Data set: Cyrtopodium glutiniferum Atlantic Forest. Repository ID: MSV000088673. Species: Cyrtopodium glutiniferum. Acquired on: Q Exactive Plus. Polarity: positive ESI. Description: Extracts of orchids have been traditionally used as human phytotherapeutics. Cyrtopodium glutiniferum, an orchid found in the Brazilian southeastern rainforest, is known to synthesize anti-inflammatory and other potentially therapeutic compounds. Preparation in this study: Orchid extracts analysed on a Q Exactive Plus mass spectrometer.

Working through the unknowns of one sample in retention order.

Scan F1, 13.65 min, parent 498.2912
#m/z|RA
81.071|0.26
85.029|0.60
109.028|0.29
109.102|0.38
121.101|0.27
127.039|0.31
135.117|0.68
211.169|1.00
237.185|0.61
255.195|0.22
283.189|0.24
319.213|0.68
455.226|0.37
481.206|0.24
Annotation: Low-mass fragments fit 135.117 C10H15+, 127.039 C6H7O3+, 121.101 C9H13+, 109.102 C8H13+, 109.028 C6H5O2+, 85.029 C4H5O2+, 81.071 C6H9+. No formula scored well. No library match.

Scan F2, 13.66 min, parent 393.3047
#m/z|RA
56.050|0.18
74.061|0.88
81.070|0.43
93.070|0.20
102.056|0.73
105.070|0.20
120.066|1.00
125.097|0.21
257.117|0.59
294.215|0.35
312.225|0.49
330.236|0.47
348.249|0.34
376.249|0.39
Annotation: Neutral losses: C2H7N to 348.249. Low-mass fragments fit 125.097 C8H13O+, 120.066 C4H10NO3+, 105.070 C8H9+, 102.056 C4H8NO2+, 93.070 C7H9+, 81.070 C6H9+, 74.061 C3H8NO+, 56.050 C3H6N+. No formula scored well. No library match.

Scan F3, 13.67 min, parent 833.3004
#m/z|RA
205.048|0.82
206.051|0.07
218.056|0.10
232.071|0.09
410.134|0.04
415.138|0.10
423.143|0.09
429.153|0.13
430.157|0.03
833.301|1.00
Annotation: [M+Na]+ of C42H50O16; a weak lead is COc1cc(C(O)C(CO)Oc2c(OC)cc(C(O)C(CO)Oc3c(OC)cc(C4Oc5c(OC)cc(C=CCO)cc5C4CO)cc3OC)cc2OC)ccc1O or something close to it.
Fragment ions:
- 205.048 C9H10NaO4+
- 218.056 C10H11NaO4+•
- 232.071 C11H13NaO4+•
- 415.138 C20H24NaO8+
- 423.143 C22H24NaO7+
- 429.153 C21H26NaO8+
- 833.301 precursor
Candidates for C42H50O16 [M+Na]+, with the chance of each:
- 32% COc1cc(C(O)C(CO)Oc2c(OC)cc(C(O)C(CO)Oc3c(OC)cc(C4Oc5c(OC)cc(C=CCO)cc5C4CO)cc3OC)cc2OC)ccc1O
- 5% COc1cc(C(O)C(CO)Oc2c(OC)cc(C3OCC4C(c5cc(OC)c(OC(CO)C(O)c6ccc(O)c(OC)c6)c(OC)c5)OCC34)cc2OC)ccc1O
- 4% Phyllostadimer A, COc1cc(C(O)C2COC(c3cc(OC)c(O)c(OC)c3)C(C3COC(C(O)c4ccc(O)c(OC)c4)COC3c3cc(OC)c(O)c(OC)c3)CO2)ccc1O
- 4% COc1cc(C(O)C(CO)Oc2c(OC)cc(C3OCC4C(c5cc(OC)c(OC(CO)C(O)c6cccc(O)c6OC)c(OC)c5)OCC34)cc2OC)ccc1O
- 55% none of these

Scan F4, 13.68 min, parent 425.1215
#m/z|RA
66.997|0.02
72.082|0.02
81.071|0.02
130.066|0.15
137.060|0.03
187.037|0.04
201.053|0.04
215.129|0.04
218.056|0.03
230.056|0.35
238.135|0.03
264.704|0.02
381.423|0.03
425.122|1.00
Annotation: C21H22NaO8+; most likely C21H22O8 as [M+Na]+. No structure assigned.
Fragment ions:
- 81.071 C6H9+
- 137.060 C8H9O2+
- 187.037 C9H8NaO3+
- 201.053 C10H10NaO3+
- 230.056 C11H11NaO4+•
- 425.122 precursor

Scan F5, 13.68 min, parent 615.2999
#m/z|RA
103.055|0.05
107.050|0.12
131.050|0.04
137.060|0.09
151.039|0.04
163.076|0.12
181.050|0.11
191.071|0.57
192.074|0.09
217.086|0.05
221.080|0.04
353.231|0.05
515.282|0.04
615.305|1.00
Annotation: Tentative composition C28H48NaO13+. This ion alone may not settle the call.
Fragment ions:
- 103.055 C8H7+
- 107.050 C7H7O+
- 131.050 C9H7O+
- 137.060 C8H9O2+
- 151.039 C8H7O3+
- 163.076 C10H11O2+
- 181.050 C9H9O4+
- 191.071 C11H11O3+
- 221.080 C10H14NaO4+
- 353.231 C18H34NaO5+
- 615.305 precursor

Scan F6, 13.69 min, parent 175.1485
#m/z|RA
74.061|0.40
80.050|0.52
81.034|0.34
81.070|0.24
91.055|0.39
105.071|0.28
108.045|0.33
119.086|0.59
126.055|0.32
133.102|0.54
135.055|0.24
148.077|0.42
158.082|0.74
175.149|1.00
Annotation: Neutral losses: C3H6 to 133.102, C4H8 to 119.086. Low-mass fragments fit 133.102 C10H13+, 119.086 C9H11+, 105.071 C8H9+, 91.055 C7H7+, 81.070 C6H9+. No formula scored well. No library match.

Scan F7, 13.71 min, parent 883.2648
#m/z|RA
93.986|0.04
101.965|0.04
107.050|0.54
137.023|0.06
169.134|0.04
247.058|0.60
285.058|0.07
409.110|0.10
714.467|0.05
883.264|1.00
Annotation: Low-mass fragments fit 169.134 C9H17N2O+, 107.050 C7H7O+. No formula scored well. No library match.

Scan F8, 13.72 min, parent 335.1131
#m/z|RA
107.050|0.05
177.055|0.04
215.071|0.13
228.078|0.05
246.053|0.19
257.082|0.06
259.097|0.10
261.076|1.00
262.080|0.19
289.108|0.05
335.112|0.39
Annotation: C17H19O7+; most likely C17H18O7 as [M+H]+. No structure assigned.
Fragment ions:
- 107.050 C7H7O+
- 177.055 C10H9O3+
- 215.071 C13H11O3+
- 246.053 C13H10O5+•
- 257.082 C15H13O4+
- 259.097 C15H15O4+
- 261.076 C14H13O5+
- 289.108 C16H17O5+
- 335.112 precursor

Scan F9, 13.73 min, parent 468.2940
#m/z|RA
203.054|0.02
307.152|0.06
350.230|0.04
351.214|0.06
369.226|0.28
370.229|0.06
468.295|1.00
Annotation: C23H43NNaO7+; most likely C23H43NO7 as [M+Na]+. No structure assigned. This ion alone may not settle the call.
Fragment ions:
- 203.054 C6H12NaO6+
- 369.226 C18H34NaO6+
- 468.295 precursor

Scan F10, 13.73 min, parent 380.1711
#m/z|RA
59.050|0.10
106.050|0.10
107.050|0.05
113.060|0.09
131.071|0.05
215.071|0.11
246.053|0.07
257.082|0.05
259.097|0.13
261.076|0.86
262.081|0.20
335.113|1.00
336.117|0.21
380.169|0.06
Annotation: Neutral losses: C2H7N to 335.113. Candidate ion formulas, none certain: C19H26NO7+, score 0.62. Under C19H26NO7+: main product ions: 335.113 C17H19O7+, 261.076 C14H13O5+, 259.097 C15H15O4+, 215.071 C13H11O3+, 131.071 C6H11O3+, 113.060 C6H9O2+, 107.050 C7H7O+, 59.050 C3H7O+. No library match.

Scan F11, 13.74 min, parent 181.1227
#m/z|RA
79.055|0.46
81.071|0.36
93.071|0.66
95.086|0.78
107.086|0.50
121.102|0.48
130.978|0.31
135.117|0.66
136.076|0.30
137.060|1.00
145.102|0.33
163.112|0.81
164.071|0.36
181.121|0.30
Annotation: C11H17O2+; most likely C11H16O2 as [M+H]+. No structure assigned.
Fragment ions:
- 79.055 C6H7+
- 81.071 C6H9+
- 93.071 C7H9+
- 95.086 C7H11+
- 107.086 C8H11+
- 121.102 C9H13+
- 135.117 C10H15+
- 137.060 C8H9O2+
- 145.102 C11H13+
- 163.112 C11H15O+
- 181.121 precursor

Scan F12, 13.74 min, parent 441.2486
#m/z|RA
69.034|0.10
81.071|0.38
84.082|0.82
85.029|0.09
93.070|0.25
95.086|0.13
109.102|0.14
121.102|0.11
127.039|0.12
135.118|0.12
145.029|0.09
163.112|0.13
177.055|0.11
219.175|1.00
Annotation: Low-mass fragments fit 163.112 C11H15O+, 135.118 C10H15+, 127.039 C6H7O3+, 121.102 C9H13+, 109.102 C8H13+, 95.086 C7H11+, 93.070 C7H9+, 85.029 C4H5O2+, 84.082 C5H10N+, 81.071 C6H9+, 69.034 C4H5O+. No formula scored well. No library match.

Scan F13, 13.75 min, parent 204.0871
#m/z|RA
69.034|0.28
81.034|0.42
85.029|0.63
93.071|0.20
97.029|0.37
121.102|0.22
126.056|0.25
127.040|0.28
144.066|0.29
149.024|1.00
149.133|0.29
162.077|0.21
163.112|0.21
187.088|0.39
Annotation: Tentative composition C8H14NO5+.
Fragment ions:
- 69.034 C4H5O+
- 81.034 C5H5O+
- 85.029 C4H5O2+
- 93.071 C7H9+
- 97.029 C5H5O2+
- 126.056 C6H8NO2+
- 127.040 C6H7O3+
- 144.066 C6H10NO3+
- 162.077 C6H12NO4+
Candidates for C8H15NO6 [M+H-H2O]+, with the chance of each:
- 18% N-Acetyl-glucopyranosylamine, CC(=O)NC1OC(CO)C(O)C(O)C1O
- 82% none of these

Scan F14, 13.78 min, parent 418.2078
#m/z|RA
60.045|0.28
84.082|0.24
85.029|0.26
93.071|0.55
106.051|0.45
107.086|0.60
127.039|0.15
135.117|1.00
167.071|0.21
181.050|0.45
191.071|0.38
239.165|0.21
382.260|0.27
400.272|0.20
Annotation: Tentative composition C19H32NO9+.
Fragment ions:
- 85.029 C4H5O2+
- 93.071 C7H9+
- 107.086 C8H11+
- 127.039 C6H7O3+
- 135.117 C10H15+
- 167.071 C9H11O3+
- 181.050 C9H9O4+
- 191.071 C11H11O3+
- 239.165 C14H23O3+

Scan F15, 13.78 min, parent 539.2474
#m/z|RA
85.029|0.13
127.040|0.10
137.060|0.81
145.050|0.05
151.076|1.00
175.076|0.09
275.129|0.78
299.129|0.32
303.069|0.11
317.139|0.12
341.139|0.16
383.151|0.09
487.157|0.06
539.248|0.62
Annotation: Low-mass fragments fit 127.040 C6H7O3+, 85.029 C4H5O2+. No formula scored well. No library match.

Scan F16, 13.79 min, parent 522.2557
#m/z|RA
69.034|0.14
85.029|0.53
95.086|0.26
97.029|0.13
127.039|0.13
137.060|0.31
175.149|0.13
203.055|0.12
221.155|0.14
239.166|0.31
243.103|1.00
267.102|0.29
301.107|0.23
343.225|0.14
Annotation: C23H40NO12+; most likely C23H36O12 as [M+NH4]+. No structure assigned.
Fragment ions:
- 69.034 C4H5O+
- 85.029 C4H5O2+
- 95.086 C7H11+
- 97.029 C5H5O2+
- 127.039 C6H7O3+
- 137.060 C8H9O2+
- 175.149 C13H19+
- 221.155 C14H21O2+
- 239.166 C14H23O3+
- 243.103 C15H15O3+

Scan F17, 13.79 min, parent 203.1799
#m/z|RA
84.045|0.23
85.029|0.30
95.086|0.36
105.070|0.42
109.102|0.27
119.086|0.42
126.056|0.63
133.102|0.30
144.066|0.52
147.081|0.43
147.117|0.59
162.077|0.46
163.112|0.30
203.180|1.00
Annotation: Composition C15H23+; not identified further.

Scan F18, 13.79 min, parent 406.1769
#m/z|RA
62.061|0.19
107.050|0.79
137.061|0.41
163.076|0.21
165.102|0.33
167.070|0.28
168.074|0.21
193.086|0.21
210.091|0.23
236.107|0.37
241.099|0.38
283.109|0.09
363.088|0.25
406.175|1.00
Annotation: Low-mass fragments fit 137.061 C8H9O2+, 107.050 C7H7O+, 62.061 C2H8NO+. No formula scored well. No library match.

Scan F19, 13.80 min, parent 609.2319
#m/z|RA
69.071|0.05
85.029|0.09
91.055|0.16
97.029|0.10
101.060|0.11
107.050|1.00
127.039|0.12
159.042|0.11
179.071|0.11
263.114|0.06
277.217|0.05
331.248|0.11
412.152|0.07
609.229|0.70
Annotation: Low-mass fragments fit 127.039 C6H7O3+, 107.050 C7H7O+, 101.060 C5H9O2+, 97.029 C5H5O2+, 91.055 C7H7+, 85.029 C4H5O2+. No formula scored well. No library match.

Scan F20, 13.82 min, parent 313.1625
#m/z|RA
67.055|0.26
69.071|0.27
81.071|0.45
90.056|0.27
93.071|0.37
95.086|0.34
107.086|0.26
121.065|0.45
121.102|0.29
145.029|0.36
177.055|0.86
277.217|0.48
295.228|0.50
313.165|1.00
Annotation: Tentative composition C14H26NaO6+.
Fragment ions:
- 67.055 C5H7+
- 69.071 C5H9+
- 81.071 C6H9+
- 93.071 C7H9+
- 95.086 C7H11+
- 107.086 C8H11+
- 121.065 C8H9O+
- 121.102 C9H13+
- 313.165 precursor

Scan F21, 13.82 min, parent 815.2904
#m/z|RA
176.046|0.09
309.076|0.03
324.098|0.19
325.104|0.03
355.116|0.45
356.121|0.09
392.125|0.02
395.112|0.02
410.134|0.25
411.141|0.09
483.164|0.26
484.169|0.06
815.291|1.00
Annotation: Tentative composition C42H48NaO15+.
Fragment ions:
- 176.046 C8H9NaO3+•
- 309.076 C16H14NaO5+
- 324.098 C17H17NaO5+•
- 395.112 C20H20NaO7+
- 410.134 C21H23NaO7+•
- 483.164 C24H28NaO9+
- 815.291 precursor

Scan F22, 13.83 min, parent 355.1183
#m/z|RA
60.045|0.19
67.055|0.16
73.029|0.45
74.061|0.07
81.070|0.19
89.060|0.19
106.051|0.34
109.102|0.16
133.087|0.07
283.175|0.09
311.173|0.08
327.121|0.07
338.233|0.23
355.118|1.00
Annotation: Tentative composition C20H19O6+. The call may need more than this one scan.
Fragment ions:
- 67.055 C5H7+
- 73.029 C3H5O2+
- 81.070 C6H9+
- 89.060 C4H9O2+
- 109.102 C8H13+
- 355.118 precursor

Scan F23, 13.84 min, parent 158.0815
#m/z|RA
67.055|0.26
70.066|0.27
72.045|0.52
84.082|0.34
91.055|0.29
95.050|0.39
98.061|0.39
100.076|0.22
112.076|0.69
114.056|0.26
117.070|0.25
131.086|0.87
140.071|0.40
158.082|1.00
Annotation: C7H12NO3+; most likely C7H11NO3 as [M+H]+. No structure assigned.
Fragment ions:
- 67.055 C5H7+
- 70.066 C4H8N+
- 72.045 C3H6NO+
- 84.082 C5H10N+
- 95.050 C6H7O+
- 98.061 C5H8NO+
- 100.076 C5H10NO+
- 112.076 C6H10NO+
- 114.056 C5H8NO2+
- 140.071 C7H10NO2+
- 158.082 precursor

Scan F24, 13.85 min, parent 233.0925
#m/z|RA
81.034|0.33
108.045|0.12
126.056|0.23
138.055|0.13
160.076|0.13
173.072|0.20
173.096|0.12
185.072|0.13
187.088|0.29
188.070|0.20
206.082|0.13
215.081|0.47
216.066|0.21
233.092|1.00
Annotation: Composition C12H13N2O3+; not identified further.
Fragment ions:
- 81.034 C5H5O+
- 108.045 C6H6NO+
- 126.056 C6H8NO2+
- 138.055 C7H8NO2+
- 160.076 C10H10NO+
- 173.072 C10H9N2O+
- 185.072 C11H9N2O+
- 187.088 C11H11N2O+
- 206.082 C11H12NO3+
- 233.092 precursor

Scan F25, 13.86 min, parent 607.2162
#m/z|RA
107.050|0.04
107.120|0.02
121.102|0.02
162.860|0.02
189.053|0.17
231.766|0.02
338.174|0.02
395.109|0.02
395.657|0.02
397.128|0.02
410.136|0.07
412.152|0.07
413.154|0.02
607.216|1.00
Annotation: Low-mass fragments fit 121.102 C9H13+, 107.050 C7H7O+. No formula scored well. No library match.

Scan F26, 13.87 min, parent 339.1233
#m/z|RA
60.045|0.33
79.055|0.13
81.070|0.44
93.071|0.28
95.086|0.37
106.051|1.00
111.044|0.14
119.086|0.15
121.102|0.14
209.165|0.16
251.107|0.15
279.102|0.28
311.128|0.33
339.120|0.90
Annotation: Composition C20H19O5+; not identified further. This ion alone may not settle the call.

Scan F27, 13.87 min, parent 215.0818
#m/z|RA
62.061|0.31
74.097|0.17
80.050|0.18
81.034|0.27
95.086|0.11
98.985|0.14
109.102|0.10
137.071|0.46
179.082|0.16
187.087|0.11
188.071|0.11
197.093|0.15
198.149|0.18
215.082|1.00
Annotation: Composition C12H11N2O2+; not identified further.

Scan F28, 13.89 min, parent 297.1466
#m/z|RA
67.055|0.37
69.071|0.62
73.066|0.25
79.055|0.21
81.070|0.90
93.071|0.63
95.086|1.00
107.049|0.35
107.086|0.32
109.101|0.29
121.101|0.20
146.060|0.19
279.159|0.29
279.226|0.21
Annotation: Candidate ion formulas, none certain: C12H26O6P+, score 0.57. If right, neutral C12H25O6P, [M+H]+. Under C12H26O6P+: fragments: 121.101 C9H13+, 109.101 C8H13+, 107.086 C8H11+, 107.049 C7H7O+, 95.086 C7H11+, 93.071 C7H9+, 81.070 C6H9+, 79.055 C6H7+, 73.066 C4H9O+, 69.071 C5H9+, 67.055 C5H7+. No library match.

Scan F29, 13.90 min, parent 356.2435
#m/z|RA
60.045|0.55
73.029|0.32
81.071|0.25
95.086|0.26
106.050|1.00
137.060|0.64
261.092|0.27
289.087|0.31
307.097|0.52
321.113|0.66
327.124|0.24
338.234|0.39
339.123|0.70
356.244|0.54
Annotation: C19H34NO5+; most likely C19H33NO5 as [M+H]+. No structure assigned. Likely class: Carboxylic acids and derivatives.
Fragment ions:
- 60.045 C2H6NO+
- 73.029 C3H5O2+
- 81.071 C6H9+
- 95.086 C7H11+
- 106.050 C3H8NO3+
- 137.060 C8H9O2+
- 338.234 C19H32NO4+
- 356.244 precursor
